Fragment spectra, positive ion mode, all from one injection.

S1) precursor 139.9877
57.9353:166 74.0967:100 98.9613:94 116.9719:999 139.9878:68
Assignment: Likely inorganic or metal-containing ion. A better scan would help confirm this. Confidence 0.78. Retention time: 543 s.

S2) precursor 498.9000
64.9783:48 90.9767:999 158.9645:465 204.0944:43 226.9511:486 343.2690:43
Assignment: Likely salt cluster ion: C7H3O10F6Na6+. Confidence 0.96. Retention time: 543 s.

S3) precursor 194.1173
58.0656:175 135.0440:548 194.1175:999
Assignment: Tentatively (4-carboxyphenyl)methyl-trimethylazanium, C[N+](C)(C)Cc1ccc(C(=O)O)cc1 or a related isomer (C11H16NO2, [M]+). Confidence 0.52. Retention time: 544 s.
Fragment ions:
58.0656: C3H8N+
135.0440: C8H7O2+
194.1175: C11H16NO2+ (precursor)
Possible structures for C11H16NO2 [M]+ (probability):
(4-carboxyphenyl)methyl-trimethylazanium, C[N+](C)(C)Cc1ccc(C(=O)O)cc1, p=0.35
(3-carboxyphenyl)methyl-trimethylazanium, C[N+](C)(C)Cc1cccc(C(=O)O)c1, p=0.06
not listed, p=0.59

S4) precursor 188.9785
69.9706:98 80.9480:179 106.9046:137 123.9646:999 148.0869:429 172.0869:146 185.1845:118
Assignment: Likely inorganic or metal-containing ion. Confidence 0.80. Retention time: 545 s.

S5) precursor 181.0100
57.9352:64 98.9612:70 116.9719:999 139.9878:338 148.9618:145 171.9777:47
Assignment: Likely inorganic or metal-containing ion. Confidence 0.80. Retention time: 547 s.

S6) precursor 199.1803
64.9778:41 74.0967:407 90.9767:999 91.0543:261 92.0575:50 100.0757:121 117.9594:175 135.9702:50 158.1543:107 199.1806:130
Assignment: Tentative composition C11H23N2O+. Some main peaks are unassigned, so the spectrum may be mixed. Retention time: 548 s.

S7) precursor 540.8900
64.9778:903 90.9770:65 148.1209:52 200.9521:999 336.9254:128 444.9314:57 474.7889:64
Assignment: Likely inorganic or metal-containing ion. Confidence 0.80. Retention time: 551 s.

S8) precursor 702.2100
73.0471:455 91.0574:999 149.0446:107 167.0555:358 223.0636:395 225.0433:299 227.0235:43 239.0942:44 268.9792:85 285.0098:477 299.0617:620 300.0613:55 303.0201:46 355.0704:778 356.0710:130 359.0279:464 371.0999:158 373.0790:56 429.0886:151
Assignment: Likely siloxane background ion. Confidence 0.95. Retention time: 557 s.

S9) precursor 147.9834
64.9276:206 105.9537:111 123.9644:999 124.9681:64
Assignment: Likely inorganic or metal-containing ion. Confidence 0.80. Retention time: 559 s.

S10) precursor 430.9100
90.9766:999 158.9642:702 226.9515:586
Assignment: Likely inorganic or metal-containing ion. Confidence 0.80. Retention time: 562 s.

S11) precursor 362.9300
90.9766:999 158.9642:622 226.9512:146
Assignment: Likely salt cluster ion: C2H9O10SNa6+. Confidence 0.97. Retention time: 563 s.

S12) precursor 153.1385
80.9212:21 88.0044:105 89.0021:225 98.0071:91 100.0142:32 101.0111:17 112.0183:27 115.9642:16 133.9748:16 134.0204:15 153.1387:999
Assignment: Tentative composition C9H17N2+. Another ion of the same compound would help confirm this. Retention time: 564 s.

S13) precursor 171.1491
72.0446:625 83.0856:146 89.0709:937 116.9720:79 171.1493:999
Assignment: C9H19N2O+; most likely C9H18N2O as [M+H]+. No structure assigned. Confidence 0.90. Retention time: 567 s.
Fragment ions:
72.0446: C3H6NO+
83.0856: C6H11+
89.0709: C3H9N2O+
171.1493: C9H19N2O+ (precursor)
Possible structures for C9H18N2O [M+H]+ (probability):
3-Cyclohexyl-1,1-dimethylurea, CN(C)C(=O)NC1CCCCC1, p=0.28
not listed, p=0.72

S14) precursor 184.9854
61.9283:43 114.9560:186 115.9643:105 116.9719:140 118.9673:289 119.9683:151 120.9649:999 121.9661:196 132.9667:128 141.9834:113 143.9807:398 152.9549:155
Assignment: Likely inorganic or metal-containing ion. Confidence 0.80. Retention time: 569 s.

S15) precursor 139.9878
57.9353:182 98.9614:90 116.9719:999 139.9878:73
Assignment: Likely inorganic or metal-containing ion. Confidence 0.80. Retention time: 574 s.

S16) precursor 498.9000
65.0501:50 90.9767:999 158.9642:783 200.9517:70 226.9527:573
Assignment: Likely salt cluster ion: C7H3O10F6Na6+. Confidence 0.96. Retention time: 574 s.

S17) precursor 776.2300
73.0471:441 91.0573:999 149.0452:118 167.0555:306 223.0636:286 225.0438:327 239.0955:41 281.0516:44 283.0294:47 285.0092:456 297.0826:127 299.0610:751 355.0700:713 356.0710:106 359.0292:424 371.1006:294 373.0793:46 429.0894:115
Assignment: Likely siloxane background ion. Confidence 0.95. Retention time: 576 s.

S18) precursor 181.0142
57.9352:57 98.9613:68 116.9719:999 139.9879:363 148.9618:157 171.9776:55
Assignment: Likely inorganic or metal-containing ion. Confidence 0.80. Retention time: 577 s.

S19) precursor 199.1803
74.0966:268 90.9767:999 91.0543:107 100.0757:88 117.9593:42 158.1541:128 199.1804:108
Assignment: Tentative composition C11H23N2O+. Some main peaks are unassigned, so the spectrum may be mixed. Retention time: 578 s.

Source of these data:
Mass spectrometer: Q Exactive
Preparation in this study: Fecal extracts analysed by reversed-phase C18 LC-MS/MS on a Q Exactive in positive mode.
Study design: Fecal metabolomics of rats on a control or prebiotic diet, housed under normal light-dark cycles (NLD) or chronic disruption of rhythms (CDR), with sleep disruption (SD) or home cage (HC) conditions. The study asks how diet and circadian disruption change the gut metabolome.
Run details: run type: medium control
Data set: ONR Primary - Rat - fecal
Keywords: ONR, Stool, metabolomics, sleep, GNPS
